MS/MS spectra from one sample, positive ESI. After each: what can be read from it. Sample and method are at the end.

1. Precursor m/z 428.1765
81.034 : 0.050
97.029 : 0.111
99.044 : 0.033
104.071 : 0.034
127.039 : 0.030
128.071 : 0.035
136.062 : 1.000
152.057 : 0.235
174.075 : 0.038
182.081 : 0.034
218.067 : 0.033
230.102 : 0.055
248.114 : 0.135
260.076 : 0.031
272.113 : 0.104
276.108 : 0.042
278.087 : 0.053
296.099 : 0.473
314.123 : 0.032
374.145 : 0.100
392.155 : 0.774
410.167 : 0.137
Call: Mass differences fit H2O to 410.167, 2 H2O to 392.155, C6H12O6 to 248.114. Likely formula C16H29NO12 ([M+H]+, ion C16H30NO12+). This scan alone may not settle the call. (p = 0.83). RT 23 s.

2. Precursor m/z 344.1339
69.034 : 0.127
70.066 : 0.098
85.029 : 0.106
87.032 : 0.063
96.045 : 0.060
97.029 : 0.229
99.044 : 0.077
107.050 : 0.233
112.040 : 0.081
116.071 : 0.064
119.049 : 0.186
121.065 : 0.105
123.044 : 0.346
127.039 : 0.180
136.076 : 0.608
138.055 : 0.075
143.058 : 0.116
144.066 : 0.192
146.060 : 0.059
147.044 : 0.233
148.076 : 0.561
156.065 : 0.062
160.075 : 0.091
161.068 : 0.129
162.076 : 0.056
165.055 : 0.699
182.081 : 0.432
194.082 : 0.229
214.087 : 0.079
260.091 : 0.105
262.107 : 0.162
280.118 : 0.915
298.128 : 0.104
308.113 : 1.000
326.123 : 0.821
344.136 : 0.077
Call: Mass differences fit H2O to 326.123, 2 H2O to 308.113, CH2O2 + H2O to 280.118, C6H10O5 to 182.081. [M+H]+ of C15H21NO8; probably N-Fructosyl tyrosine, O=C(O)C(Cc1ccc(O)cc1)NCC1(O)OC(CO)C(O)C1O or a near isomer. (p = 0.82). RT 23 s.
Structure candidates for C15H21NO8 [M+H]+, most likely first: N-(1-deoxy-fructopyranos-1-yl)-tyrosine betaine, O=C(O)C(Cc1ccc(O)cc1)NCC1(O)OCC(O)C(O)C1O: 0.18; N-Fructosyl tyrosine, O=C(O)C(Cc1ccc(O)cc1)NCC1(O)OC(CO)C(O)C1O: 0.17; O=C(O)C(Cc1ccc(O)cc1)NCC(=O)C(O)C(O)C(O)CO: 0.03; none of these: 0.62

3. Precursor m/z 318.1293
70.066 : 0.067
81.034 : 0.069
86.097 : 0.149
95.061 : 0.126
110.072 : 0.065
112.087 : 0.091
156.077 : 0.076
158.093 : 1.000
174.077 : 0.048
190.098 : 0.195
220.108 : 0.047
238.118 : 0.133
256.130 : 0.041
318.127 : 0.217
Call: Likely formula C12H19N3O7 ([M+H]+, ion C12H20N3O7+). (p = 0.86). RT 21 s.
Structure candidates for C12H19N3O7 [M+H]+, most likely first: <small>D</small>-Fructose-<small>L</small>-histidine, O=C(O)C(Cc1cnc[nH]1)NCC(=O)C(O)C(O)C(O)CO: 0.15; N-(1-Deoxy-1-fructosyl)histidine, O=C(O)C(Cc1c[nH]cn1)NCC1(O)OC(CO)C(O)C1O: 0.06; NC(Cc1cnc[nH]1)C(=O)C(=O)C(O)C(O)C(O)C(O)CO: 0.03; none of these: 0.76

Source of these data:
The study covers: Botrytis cinerea, Bacillus subtilis
Instrument: Q Exactive HF
Preparation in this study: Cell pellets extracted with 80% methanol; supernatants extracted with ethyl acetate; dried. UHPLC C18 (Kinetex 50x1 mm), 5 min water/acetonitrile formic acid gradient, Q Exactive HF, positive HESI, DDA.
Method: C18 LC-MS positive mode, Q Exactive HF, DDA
Data set: Botrytis-Bacillus - Interaction
